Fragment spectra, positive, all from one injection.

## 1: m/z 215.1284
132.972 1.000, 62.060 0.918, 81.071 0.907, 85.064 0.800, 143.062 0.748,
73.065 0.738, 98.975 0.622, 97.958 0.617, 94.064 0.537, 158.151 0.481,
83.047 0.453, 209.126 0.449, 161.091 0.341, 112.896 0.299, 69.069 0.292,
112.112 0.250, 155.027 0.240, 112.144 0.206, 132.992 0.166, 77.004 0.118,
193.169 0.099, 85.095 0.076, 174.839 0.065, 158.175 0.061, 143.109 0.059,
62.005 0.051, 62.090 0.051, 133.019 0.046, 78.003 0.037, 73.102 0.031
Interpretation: Small ions: 112.112 C7H14N+, 81.071 C6H9+, 73.065 C4H9O+, 69.069 C5H9+, 62.060 C2H8NO+. Elutes at 10.9 min.

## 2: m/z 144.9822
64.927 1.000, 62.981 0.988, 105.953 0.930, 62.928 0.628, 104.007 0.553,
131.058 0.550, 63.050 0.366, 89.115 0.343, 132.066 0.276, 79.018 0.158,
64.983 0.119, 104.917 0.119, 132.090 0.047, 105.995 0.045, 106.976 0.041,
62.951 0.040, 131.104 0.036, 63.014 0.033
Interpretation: Likely inorganic or metal-containing ion. Estimated probability 0.80. Elutes at 10.9 min.

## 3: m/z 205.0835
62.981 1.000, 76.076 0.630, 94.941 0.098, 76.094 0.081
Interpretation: Tentative composition C10H14NaO3+. Some main peaks are unassigned, so the spectrum may be mixed. Elutes at 10.9 min.

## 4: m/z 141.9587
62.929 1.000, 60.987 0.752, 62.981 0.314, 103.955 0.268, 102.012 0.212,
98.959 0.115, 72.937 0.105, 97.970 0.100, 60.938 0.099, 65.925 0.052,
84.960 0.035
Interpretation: Likely inorganic or metal-containing ion. Estimated probability 0.80. Elutes at 11.0 min.

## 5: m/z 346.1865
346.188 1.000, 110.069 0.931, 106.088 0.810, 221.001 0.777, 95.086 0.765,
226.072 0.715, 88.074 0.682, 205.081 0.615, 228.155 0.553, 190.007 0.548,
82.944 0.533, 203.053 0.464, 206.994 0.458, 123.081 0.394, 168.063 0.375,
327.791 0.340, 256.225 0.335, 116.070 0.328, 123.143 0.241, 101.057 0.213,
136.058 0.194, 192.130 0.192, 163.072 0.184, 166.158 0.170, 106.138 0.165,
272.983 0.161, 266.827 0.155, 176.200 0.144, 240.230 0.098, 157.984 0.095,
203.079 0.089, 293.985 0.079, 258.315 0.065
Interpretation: Small ions: 166.158 C11H20N+, 123.081 C8H11O+, 116.070 C5H10NO2+, 95.086 C7H11+. Elutes at 10.9 min.

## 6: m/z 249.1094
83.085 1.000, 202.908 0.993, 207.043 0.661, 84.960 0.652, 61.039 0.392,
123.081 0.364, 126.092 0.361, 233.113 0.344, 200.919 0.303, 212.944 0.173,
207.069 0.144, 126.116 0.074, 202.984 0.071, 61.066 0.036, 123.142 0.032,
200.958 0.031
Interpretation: Tentative composition C12H18NaO4+. Some main peaks are unassigned, so the spectrum may be mixed. Elutes at 11.0 min.

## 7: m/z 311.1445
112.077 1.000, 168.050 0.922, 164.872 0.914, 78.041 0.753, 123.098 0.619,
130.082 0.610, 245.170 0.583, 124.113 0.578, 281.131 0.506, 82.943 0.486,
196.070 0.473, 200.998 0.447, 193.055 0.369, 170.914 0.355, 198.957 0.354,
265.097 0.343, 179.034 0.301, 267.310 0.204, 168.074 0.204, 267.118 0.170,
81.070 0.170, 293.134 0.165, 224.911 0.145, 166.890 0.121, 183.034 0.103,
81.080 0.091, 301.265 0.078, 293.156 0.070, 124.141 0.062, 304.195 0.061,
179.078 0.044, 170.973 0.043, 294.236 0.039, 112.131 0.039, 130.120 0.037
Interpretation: Precursor loses H2O to 293.134. Small ions: 81.070 C6H9+. Elutes at 11.0 min.

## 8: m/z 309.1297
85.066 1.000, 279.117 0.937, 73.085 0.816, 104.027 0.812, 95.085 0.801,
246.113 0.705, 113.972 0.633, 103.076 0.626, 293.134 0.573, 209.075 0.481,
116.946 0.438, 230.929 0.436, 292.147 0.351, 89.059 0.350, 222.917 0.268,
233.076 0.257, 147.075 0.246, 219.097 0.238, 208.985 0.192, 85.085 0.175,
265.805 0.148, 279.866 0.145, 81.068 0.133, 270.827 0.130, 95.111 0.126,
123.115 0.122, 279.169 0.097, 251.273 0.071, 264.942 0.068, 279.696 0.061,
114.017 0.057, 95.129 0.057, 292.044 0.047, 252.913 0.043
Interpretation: Small ions: 95.085 C7H11+, 89.059 C4H9O2+. Elutes at 11.0 min.

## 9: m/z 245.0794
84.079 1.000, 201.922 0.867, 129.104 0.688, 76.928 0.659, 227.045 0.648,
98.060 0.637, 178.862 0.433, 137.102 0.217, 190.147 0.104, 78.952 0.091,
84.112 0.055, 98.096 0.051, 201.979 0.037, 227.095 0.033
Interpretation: Small ions: 98.096 C6H12N+, 98.060 C5H8NO+. Elutes at 10.9 min.

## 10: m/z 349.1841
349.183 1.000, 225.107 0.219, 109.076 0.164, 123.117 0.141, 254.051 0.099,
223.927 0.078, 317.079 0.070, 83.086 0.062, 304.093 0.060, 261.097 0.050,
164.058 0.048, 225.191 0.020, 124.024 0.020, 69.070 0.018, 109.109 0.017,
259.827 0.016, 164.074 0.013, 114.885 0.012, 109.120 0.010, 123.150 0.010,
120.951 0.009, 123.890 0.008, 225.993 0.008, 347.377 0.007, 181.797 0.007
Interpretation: Small ions: 123.117 C9H15+, 109.076 C6H9N2+, 83.086 C6H11+, 69.070 C5H9+. Elutes at 10.8 min.

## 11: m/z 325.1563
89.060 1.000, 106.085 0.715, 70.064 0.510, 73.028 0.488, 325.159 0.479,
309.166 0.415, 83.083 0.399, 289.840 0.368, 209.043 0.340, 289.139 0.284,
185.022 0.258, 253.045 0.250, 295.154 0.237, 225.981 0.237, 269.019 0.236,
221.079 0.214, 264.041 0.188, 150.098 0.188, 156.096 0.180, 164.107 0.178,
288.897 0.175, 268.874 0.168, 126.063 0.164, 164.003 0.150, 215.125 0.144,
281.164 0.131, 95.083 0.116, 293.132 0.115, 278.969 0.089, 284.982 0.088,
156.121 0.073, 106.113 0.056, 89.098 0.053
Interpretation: Small ions: 89.060 C4H9O2+, 73.028 C3H5O2+, 70.064 C4H8N+. Elutes at 10.9 min.

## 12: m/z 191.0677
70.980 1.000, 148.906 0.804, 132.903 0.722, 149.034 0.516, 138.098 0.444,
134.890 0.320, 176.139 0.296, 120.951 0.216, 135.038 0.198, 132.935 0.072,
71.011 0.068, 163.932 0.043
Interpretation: Tentative composition C9H12NaO3+. May be an in-source fragment. Some main peaks are unassigned, so the spectrum may be mixed. Elutes at 11.0 min.

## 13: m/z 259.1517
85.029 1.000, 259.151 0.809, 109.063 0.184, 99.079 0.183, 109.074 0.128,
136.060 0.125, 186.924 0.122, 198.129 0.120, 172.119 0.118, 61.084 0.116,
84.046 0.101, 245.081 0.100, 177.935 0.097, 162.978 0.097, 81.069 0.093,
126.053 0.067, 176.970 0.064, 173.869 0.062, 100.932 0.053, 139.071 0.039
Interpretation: Small ions: 81.069 C6H9+. Elutes at 11.0 min.

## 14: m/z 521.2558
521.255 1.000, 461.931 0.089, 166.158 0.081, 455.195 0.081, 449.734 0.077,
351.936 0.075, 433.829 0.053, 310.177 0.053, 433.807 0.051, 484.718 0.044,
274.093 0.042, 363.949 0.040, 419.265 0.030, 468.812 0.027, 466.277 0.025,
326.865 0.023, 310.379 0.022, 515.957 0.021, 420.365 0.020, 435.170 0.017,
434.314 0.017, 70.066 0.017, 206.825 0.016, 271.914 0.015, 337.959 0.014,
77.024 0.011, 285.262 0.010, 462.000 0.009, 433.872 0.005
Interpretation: Small ions: 166.158 C11H20N+, 77.024 C2H5O3+. Elutes at 11.0 min.

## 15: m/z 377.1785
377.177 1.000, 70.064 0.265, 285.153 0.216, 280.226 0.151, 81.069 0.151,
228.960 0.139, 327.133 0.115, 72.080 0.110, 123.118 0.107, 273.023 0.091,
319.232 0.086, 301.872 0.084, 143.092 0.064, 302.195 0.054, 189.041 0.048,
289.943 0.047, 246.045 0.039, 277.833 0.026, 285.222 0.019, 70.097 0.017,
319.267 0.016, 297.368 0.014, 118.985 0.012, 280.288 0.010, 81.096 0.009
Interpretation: Small ions: 143.092 C5H11N4O+, 81.069 C6H9+, 70.064 C4H8N+. Elutes at 10.9 min.

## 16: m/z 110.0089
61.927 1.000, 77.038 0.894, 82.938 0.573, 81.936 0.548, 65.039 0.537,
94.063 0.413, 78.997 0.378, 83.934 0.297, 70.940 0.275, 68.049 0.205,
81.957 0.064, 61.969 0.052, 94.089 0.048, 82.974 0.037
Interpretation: Likely inorganic or metal-containing ion. This scan alone may not settle the call. Estimated probability 0.78. Elutes at 10.9 min.

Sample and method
Sample origin: Homo sapiens
Instrument: 6540 Q-TOF LC/MS
Material: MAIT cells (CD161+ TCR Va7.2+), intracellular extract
Treatment: anti-CD3/CD28 antibodies
Time: 16 h
Dataset: Metabolomics Workbench ST001653 - GNPS Mucosal-Associated-Invariant-T (MAIT) cells stimulated with IL-12/IL-12, anti-CD3/CD28 or both for 16 hours
Keywords: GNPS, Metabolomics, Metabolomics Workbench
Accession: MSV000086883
